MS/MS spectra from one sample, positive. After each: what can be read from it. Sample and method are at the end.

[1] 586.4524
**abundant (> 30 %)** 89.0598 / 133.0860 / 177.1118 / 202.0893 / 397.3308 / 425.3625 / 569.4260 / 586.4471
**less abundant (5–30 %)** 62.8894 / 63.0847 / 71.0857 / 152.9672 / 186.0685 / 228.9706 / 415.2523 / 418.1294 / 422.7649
Ion formula probably C29H64NO10+. The spectrum may be mixed. Observed at 21.2 min. Energy setting: 23.

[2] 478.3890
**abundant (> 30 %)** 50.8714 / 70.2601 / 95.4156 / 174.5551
Ion formula probably C29H52NO4+. A better scan would help confirm this. Much of the strong signal is not assigned to this ion. The spectrum may be mixed. Observed at 21.2 min. Energy setting: 23.

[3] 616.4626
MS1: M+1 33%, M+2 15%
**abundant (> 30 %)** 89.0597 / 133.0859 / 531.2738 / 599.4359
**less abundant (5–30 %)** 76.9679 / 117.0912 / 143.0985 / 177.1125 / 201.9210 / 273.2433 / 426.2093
Tentatively CCCCCCCCCCOCCOCCOCCOCCOCCOCCOCCOCCOCCOCCO or a related isomer (C30H62O11, [M+NH4]+). Observed at 21.2 min. Energy setting: 23.
Possible structures for C30H62O11 [M+NH4]+ (probability): 0.50 CCCCCCCCCCOCCOCCOCCOCCOCCOCCOCCOCCOCCOCCO; 0.03 CCCCCCCCCCC(O)COCCOCCOCCOCCOCCOCCOCCOCCOCCO; 0.47 other

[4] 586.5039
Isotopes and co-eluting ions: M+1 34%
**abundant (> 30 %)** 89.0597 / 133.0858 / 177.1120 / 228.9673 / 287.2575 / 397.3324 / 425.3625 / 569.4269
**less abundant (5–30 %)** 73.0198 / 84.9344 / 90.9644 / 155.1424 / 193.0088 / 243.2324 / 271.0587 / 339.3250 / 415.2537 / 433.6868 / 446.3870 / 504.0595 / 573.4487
Ion formula probably C34H68NO6+. Observed at 21.2 min. Energy setting: 23.

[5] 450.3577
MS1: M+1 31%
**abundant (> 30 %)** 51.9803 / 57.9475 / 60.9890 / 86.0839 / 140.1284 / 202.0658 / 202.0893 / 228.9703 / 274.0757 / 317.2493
Ion formula probably C27H48NO4+. A better scan would help confirm this. Much of the strong signal is not assigned to this ion. Observed at 21.2 min. Energy setting: 23.

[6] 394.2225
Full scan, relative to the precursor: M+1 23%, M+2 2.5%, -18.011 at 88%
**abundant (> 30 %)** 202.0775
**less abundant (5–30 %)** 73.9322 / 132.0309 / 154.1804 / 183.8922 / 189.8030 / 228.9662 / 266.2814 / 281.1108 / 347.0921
Ion formula probably C21H32NO6+. A better scan would help confirm this. Observed at 21.2 min. Energy setting: 23.

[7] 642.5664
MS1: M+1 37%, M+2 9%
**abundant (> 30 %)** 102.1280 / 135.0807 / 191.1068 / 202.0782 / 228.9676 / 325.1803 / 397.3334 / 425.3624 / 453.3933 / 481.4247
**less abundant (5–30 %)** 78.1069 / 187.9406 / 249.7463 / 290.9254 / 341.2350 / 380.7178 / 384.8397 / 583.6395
Ion formula C38H76NO6+; adduct and structure open. Class: Glycerolipids. Observed at 21.3 min. Energy setting: 23.

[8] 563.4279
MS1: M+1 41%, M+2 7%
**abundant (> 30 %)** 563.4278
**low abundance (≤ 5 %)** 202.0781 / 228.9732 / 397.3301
Ion formula probably C32H60NaO6+. Observed at 21.3 min. Energy setting: 23.

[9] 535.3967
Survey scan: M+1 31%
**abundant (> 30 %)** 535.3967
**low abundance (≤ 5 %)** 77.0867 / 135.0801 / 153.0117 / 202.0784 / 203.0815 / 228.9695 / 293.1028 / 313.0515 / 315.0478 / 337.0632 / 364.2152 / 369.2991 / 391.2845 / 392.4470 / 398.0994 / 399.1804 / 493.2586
Ion formula probably C30H56NaO6+. This ion alone may not settle the call. Observed at 21.3 min. Energy setting: 23.

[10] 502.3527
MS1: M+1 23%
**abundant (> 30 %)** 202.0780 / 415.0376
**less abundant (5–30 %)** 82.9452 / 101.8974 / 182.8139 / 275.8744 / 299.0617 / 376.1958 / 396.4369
Likely siloxane background ion. A better scan would help confirm this. Observed at 21.3 min. Energy setting: 23.

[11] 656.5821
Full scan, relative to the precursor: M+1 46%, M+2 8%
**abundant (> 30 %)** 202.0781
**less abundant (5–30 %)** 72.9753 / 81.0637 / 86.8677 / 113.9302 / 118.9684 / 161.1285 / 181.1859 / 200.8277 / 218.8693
Ion formula probably C39H78NO6+. Much of the strong signal is not assigned to this ion. Observed at 21.3 min. Energy setting: 23.

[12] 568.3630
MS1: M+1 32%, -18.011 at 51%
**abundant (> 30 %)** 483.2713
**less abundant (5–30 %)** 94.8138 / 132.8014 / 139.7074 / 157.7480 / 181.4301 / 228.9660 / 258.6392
Ion formula probably C34H50NO6+. A better scan would help confirm this. Observed at 21.3 min. Energy setting: 23.

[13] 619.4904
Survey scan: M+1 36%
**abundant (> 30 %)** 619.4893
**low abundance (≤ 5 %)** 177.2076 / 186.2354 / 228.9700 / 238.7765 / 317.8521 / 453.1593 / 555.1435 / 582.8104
Ion formula probably C36H68NaO6+. This ion alone may not settle the call. Observed at 21.3 min. Energy setting: 23.

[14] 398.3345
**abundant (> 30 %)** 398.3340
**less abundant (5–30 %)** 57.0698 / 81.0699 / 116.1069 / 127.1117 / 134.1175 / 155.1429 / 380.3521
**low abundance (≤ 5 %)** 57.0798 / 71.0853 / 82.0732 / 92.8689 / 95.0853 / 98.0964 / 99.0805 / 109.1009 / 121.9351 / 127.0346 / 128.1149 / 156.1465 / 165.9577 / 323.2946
Ion formula C24H45O4+; adduct and structure open. What was isolated is the M+1 isotope of that ion. The spectrum may be mixed. Observed at 21.3 min. Energy setting: 23.

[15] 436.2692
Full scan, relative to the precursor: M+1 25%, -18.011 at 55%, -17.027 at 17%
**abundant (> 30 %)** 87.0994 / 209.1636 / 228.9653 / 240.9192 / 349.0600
Ion formula probably C24H38NO6+. A better scan would help confirm this. Much of the strong signal is not assigned to this ion. Observed at 21.3 min. Energy setting: 23.

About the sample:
Source: Homo sapiens
Mass spectrometer: Thermo Orbitrap Exploris 240
Study design: Human fibroblasts were infected with HCMV or mock-infected and fed a deuterium-labeled LPC(17:0) tracer or ethanol vehicle. Lipids were extracted at 24, 48 and 72 hours post infection to measure PC synthesis via the Lands cycle.
Time: 72 hours post infection
Strain: HFF-hTERT fibroblasts
Material: cultured fibroblast cells
Treatment: mock infection
Sample metadata: infection status: Uninfected
Study: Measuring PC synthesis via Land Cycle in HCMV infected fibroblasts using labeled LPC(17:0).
